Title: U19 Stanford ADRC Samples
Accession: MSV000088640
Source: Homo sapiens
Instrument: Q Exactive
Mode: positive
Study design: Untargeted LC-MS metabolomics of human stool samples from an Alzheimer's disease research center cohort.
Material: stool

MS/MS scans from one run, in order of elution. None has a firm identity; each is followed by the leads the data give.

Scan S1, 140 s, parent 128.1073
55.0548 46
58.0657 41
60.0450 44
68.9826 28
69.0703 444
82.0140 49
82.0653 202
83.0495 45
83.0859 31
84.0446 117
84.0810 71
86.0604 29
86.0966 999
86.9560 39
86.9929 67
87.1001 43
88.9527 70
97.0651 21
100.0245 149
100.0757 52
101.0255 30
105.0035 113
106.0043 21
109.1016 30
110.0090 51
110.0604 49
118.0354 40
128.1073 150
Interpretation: Ion C7H14NO+, likely [M+H]+ of C7H13NO; structure open. Estimated probability 0.75.
Annotated peaks: 128.1073 = precursor; 100.0757 = C5H10NO+; 86.0966 = C5H12N+; 84.0810 = C5H10N+; 84.0446 = C4H6NO+; 83.0495 = C5H7O+; 82.0653 = C5H8N+; 69.0703 = C5H9+; 60.0450 = C2H6NO+; 58.0657 = C3H8N+; 55.0548 = C4H7+

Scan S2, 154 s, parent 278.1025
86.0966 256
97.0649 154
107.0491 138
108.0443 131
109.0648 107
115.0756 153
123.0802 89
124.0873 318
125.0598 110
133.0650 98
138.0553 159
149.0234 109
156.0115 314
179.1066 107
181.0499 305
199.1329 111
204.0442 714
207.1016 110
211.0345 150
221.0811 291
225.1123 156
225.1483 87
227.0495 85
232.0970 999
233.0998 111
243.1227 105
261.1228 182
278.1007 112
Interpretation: Best ion formula, uncertain: C14H16NO5+. Estimated probability 0.78.
Annotated peaks: 278.1007 = precursor; 232.0970 = C13H14NO3+; 221.0811 = C12H13O4+; 207.1016 = C12H15O3+; 181.0499 = C9H9O4+; 179.1066 = C11H15O2+; 149.0234 = C8H5O3+; 138.0553 = C7H8NO2+; 133.0650 = C9H9O+; 125.0598 = C7H9O2+; 123.0802 = C8H11O+; 115.0756 = C6H11O2+; 109.0648 = C7H9O+; 108.0443 = C6H6NO+; 107.0491 = C7H7O+; 97.0649 = C6H9O+

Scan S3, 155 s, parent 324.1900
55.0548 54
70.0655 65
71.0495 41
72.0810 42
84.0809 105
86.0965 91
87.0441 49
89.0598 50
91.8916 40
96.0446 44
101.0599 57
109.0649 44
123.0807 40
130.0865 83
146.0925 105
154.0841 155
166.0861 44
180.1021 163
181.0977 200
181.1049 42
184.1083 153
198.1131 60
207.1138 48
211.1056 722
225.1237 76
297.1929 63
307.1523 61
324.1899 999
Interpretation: Best ion formula, uncertain: C14H27N3NaO4+. Estimated probability 0.61.
Annotated peaks: 324.1899 = precursor; 225.1237 = C11H17N2O3+; 211.1056 = C8H16N2NaO3+; 207.1138 = C11H15N2O2+; 198.1131 = C10H16NO3+; 184.1083 = C8H14N3O2+; 181.0977 = C9H13N2O2+; 180.1021 = C10H14NO2+; 166.0861 = C9H12NO2+; 154.0841 = C6H13NNaO2+; 146.0925 = C5H12N3O2+; 130.0865 = C6H12NO2+; 123.0807 = C8H11O+; 109.0649 = C7H9O+; 101.0599 = C5H9O2+; 96.0446 = C5H6NO+; 87.0441 = C4H7O2+; 86.0965 = C5H12N+; 84.0809 = C5H10N+; 72.0810 = C4H10N+; 71.0495 = C4H7O+; 70.0655 = C4H8N+; 55.0548 = C4H7+

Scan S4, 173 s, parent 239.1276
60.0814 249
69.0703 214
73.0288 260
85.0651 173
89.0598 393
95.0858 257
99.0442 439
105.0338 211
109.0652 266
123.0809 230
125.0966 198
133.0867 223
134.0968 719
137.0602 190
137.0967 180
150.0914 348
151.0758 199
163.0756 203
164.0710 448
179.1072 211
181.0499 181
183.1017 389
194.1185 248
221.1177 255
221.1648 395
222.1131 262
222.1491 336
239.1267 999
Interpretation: Neutral losses: H2O to 221.1177, C2H4O2 to 179.1072. Small ions: 137.0967 C9H13O+, 134.0968 C9H12N+, 133.0867 C6H13O3+, 125.0966 C8H13O+, 123.0809 C8H11O+, 109.0652 C7H9O+, 99.0442 C5H7O2+, 95.0858 C7H11+, 89.0598 C4H9O2+, 85.0651 C5H9O+, 73.0288 C3H5O2+, 69.0703 C5H9+, 60.0814 C3H10N+. Commonly read as 133.0867 (polyethylene glycol unit), 89.0598 (polyethylene glycol unit), though other structures fit. No formula scored well. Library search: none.

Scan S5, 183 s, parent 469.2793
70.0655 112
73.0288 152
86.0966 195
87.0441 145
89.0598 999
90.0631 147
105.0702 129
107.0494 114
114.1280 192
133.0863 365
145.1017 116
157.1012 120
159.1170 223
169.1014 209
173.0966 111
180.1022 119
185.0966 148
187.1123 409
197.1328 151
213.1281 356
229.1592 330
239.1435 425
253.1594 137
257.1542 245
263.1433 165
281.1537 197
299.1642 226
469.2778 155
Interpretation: Small ions: 169.1014 C13H13+, 159.1170 C12H15+, 157.1012 C12H13+, 145.1017 C11H13+, 133.0863 C6H13O3+, 114.1280 C7H16N+, 107.0494 C7H7O+, 105.0702 C8H9+, 89.0598 C4H9O2+, 87.0441 C4H7O2+, 86.0966 C5H12N+, 73.0288 C3H5O2+, 70.0655 C4H8N+. Commonly read as 133.0863 (polyethylene glycol unit), 89.0598 (polyethylene glycol unit), 86.0966 (leucine or isoleucine immonium), though other structures fit. No formula scored well. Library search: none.

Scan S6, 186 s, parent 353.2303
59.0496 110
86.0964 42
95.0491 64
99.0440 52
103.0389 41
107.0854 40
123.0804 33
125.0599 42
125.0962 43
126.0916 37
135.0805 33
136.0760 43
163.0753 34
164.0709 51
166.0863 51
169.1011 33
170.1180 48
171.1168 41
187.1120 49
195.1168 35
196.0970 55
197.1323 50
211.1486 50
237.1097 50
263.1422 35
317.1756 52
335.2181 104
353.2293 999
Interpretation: Small ions: 171.1168 C13H15+, 169.1011 C13H13+, 136.0760 C8H10NO+, 135.0805 C9H11O+, 126.0916 C7H12NO+, 125.0962 C8H13O+, 125.0599 C7H9O2+, 107.0854 C8H11+, 103.0389 C4H7O3+, 99.0440 C5H7O2+, 95.0491 C6H7O+, 86.0964 C5H12N+, 59.0496 C3H7O+. Commonly read as 136.0760 (tyrosine immonium), 86.0964 (leucine or isoleucine immonium), though other structures fit. No formula scored well. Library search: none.

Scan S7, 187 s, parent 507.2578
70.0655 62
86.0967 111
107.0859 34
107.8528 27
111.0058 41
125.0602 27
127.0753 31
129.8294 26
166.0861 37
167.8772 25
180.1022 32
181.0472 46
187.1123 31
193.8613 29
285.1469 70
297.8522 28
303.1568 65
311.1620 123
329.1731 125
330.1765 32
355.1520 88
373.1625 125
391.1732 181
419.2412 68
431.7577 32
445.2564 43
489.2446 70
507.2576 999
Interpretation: Small ions: 125.0602 C7H9O2+, 107.0859 C8H11+, 86.0967 C5H12N+, 70.0655 C4H8N+. Commonly read as 86.0967 (leucine or isoleucine immonium), 70.0655 (proline immonium), though other structures fit. No formula scored well. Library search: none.

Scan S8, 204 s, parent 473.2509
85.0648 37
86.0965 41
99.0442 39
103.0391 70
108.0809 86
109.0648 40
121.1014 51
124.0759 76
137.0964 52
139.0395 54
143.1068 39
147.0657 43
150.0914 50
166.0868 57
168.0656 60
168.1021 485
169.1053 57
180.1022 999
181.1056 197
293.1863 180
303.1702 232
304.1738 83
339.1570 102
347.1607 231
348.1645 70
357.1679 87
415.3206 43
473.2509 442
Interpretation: Best ion formula, uncertain: C25H38NaO7+. This ion alone may not settle the call. Some main peaks are unassigned, so the spectrum may be mixed.

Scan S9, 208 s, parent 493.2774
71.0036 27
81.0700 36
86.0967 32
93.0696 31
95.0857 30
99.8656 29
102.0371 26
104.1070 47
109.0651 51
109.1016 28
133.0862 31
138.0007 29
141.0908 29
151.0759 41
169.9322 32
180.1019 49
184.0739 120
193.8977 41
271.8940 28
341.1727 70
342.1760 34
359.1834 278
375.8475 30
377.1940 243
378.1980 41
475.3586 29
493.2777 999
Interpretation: Small ions: 151.0759 C9H11O2+, 133.0862 C6H13O3+, 109.1016 C8H13+, 109.0651 C7H9O+, 104.1070 C5H14NO+, 95.0857 C7H11+, 93.0696 C7H9+, 86.0967 C5H12N+, 81.0700 C6H9+. Commonly read as 104.1070 (choline), though other structures fit. No formula scored well. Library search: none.

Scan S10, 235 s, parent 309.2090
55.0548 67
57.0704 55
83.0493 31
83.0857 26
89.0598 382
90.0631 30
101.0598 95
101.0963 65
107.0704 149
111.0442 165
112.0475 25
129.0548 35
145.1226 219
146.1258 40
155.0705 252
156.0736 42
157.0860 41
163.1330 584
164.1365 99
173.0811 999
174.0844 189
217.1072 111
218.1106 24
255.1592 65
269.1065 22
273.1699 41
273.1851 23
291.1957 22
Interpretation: Small ions: 163.1330 C8H19O3+, 145.1226 C8H17O2+, 107.0704 C4H11O3+, 101.0963 C6H13O+, 101.0598 C5H9O2+, 89.0598 C4H9O2+, 57.0704 C4H9+, 55.0548 C4H7+. Commonly read as 89.0598 (polyethylene glycol unit), though other structures fit. No formula scored well. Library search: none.

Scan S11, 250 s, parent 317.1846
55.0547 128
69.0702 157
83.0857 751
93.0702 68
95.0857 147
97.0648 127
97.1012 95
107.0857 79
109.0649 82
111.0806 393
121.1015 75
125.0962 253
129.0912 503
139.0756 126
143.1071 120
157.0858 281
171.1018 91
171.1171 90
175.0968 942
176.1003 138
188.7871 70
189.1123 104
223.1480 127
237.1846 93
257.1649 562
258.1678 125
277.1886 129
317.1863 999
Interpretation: Best ion formula, uncertain: C18H25N2O3+. This scan alone may not settle the call. Estimated probability 0.53.
Annotated peaks: 317.1863 = precursor; 257.1649 = C16H21N2O+; 223.1480 = C17H19+; 171.1171 = C13H15+; 171.1018 = C9H15O3+; 157.0858 = C8H13O3+; 143.1071 = C8H15O2+; 139.0756 = C8H11O2+; 129.0912 = C7H13O2+; 125.0962 = C8H13O+; 121.1015 = C9H13+; 111.0806 = C7H11O+; 109.0649 = C7H9O+; 107.0857 = C8H11+; 97.1012 = C7H13+; 97.0648 = C6H9O+; 95.0857 = C7H11+; 93.0702 = C7H9+; 83.0857 = C6H11+; 69.0702 = C5H9+; 55.0547 = C4H7+

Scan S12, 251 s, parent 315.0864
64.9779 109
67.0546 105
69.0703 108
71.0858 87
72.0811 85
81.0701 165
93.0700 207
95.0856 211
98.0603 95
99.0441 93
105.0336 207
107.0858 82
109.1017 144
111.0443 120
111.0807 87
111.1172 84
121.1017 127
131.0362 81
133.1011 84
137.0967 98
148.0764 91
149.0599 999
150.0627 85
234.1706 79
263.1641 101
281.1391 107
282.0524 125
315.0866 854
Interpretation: Ion C17H15O6+, likely [M+H]+ of C17H14O6; structure open. Estimated probability 0.87.
Annotated peaks: 315.0866 = precursor; 282.0524 = C16H10O5+•; 149.0599 = C9H9O2+; 111.0443 = C6H7O2+; 105.0336 = C7H5O+; 99.0441 = C5H7O2+; 93.0700 = C7H9+; 81.0701 = C6H9+; 69.0703 = C5H9+; 67.0546 = C5H7+

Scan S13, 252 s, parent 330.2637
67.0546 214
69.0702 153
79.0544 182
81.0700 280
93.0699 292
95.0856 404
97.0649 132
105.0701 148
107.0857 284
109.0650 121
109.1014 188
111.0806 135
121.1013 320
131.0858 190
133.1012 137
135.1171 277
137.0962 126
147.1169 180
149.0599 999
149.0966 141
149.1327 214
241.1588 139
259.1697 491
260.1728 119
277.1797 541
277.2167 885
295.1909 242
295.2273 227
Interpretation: Ion C18H36NO4+, likely [M+NH4]+ of C18H32O4; structure open. Estimated probability 0.82.
Annotated peaks: 295.2273 = C18H31O3+; 277.2167 = C18H29O2+; 149.1327 = C11H17+; 149.0966 = C10H13O+; 149.0599 = C9H9O2+; 147.1169 = C11H15+; 137.0962 = C9H13O+; 135.1171 = C10H15+; 133.1012 = C10H13+; 131.0858 = C10H11+; 121.1013 = C9H13+; 111.0806 = C7H11O+; 109.1014 = C8H13+; 109.0650 = C7H9O+; 107.0857 = C8H11+; 105.0701 = C8H9+; 97.0649 = C6H9O+; 95.0856 = C7H11+; 93.0699 = C7H9+; 81.0700 = C6H9+; 79.0544 = C6H7+; 69.0702 = C5H9+; 67.0546 = C5H7+

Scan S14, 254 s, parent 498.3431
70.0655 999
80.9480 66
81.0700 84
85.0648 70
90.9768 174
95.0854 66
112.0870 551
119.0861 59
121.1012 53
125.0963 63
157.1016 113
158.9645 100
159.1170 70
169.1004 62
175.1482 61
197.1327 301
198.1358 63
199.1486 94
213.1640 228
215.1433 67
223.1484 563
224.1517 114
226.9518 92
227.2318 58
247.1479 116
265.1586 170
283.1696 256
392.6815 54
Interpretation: The ion is C27H48NO7+. This scan alone may not settle the call. Estimated probability 0.92.
Annotated peaks: 265.1586 = C19H21O+; 247.1479 = C19H19+; 223.1484 = C17H19+; 215.1433 = C15H19O+; 213.1640 = C16H21+; 199.1486 = C15H19+; 197.1327 = C15H17+; 175.1482 = C13H19+; 159.1170 = C12H15+; 157.1016 = C12H13+; 125.0963 = C8H13O+; 121.1012 = C9H13+; 119.0861 = C9H11+; 95.0854 = C7H11+; 85.0648 = C5H9O+; 81.0700 = C6H9+

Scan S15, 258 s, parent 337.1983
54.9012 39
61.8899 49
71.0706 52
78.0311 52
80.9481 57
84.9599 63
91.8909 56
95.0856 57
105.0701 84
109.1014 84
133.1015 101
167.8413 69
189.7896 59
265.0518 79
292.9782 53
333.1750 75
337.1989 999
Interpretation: The ion is C17H30NaO5+. This ion alone may not settle the call.

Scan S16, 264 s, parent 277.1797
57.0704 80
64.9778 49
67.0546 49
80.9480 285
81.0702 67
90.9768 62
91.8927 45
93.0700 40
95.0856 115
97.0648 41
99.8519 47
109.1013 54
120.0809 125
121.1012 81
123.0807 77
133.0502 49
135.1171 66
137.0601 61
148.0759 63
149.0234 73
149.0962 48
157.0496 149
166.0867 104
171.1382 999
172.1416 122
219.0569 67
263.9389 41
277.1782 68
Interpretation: Small ions: 171.1382 C10H19O2+, 135.1171 C10H15+, 123.0807 C8H11O+, 121.1012 C9H13+, 109.1013 C8H13+, 95.0856 C7H11+, 81.0702 C6H9+, 57.0704 C4H9+. Formula candidates: C17H25O3+ 0.15. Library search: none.

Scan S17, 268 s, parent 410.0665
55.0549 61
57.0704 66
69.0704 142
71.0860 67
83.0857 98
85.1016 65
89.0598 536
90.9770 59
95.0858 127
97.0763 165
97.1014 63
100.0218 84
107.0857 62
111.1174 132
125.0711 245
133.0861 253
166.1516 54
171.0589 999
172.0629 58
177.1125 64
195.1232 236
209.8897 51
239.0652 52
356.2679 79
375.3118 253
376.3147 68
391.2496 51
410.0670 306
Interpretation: Small ions: 133.0861 C6H13O3+, 125.0711 C6H9N2O+, 111.1174 C8H15+, 107.0857 C8H11+, 97.1014 C7H13+, 97.0763 C5H9N2+, 95.0858 C7H11+, 89.0598 C4H9O2+, 85.1016 C6H13+, 83.0857 C6H11+, 71.0860 C5H11+, 69.0704 C5H9+, 57.0704 C4H9+, 55.0549 C4H7+. Commonly read as 133.0861 (polyethylene glycol unit), 89.0598 (polyethylene glycol unit), though other structures fit. Formula candidates: C16H16N3O8S+ 0.10. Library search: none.

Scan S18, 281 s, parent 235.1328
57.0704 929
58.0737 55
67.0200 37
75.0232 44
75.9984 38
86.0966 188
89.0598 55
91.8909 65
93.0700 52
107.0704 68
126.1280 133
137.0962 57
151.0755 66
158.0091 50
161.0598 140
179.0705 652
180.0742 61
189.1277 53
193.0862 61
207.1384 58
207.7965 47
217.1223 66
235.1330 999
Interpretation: Neutral losses: C4H8 to 179.0705. Small ions: 137.0962 C9H13O+, 126.1280 C8H16N+, 93.0700 C7H9+, 89.0598 C4H9O2+, 86.0966 C5H12N+, 57.0704 C4H9+. Commonly read as 86.0966 (leucine or isoleucine immonium), though other structures fit. No formula scored well. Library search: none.

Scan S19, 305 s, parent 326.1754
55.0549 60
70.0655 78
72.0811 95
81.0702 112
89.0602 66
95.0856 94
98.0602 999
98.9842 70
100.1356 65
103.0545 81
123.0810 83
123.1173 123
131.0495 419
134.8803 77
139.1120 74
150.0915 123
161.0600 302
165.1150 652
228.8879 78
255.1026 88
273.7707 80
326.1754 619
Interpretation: Tentatively O=C(C=CC=CCCC=Cc1ccc2c(c1)OCO2)N1CCCC1 (C20H23NO3, [M+H]+). Estimated probability 0.69.
Possible structures for C20H23NO3 [M+H]+ (probability): O=C(C=CC=CCCC=Cc1ccc2c(c1)OCO2)N1CCCC1 (0.69); something else (0.31)
Annotated peaks: 326.1754 = precursor; 255.1026 = C16H15O3+; 165.1150 = C10H15NO+•; 161.0600 = C10H9O2+; 150.0915 = C9H12NO+; 139.1120 = C9H15O+; 131.0495 = C9H7O+; 123.1173 = C9H15+; 123.0810 = C8H11O+; 103.0545 = C8H7+; 98.0602 = C5H8NO+; 95.0856 = C7H11+; 81.0702 = C6H9+; 72.0811 = C4H10N+; 70.0655 = C4H8N+; 55.0549 = C4H7+
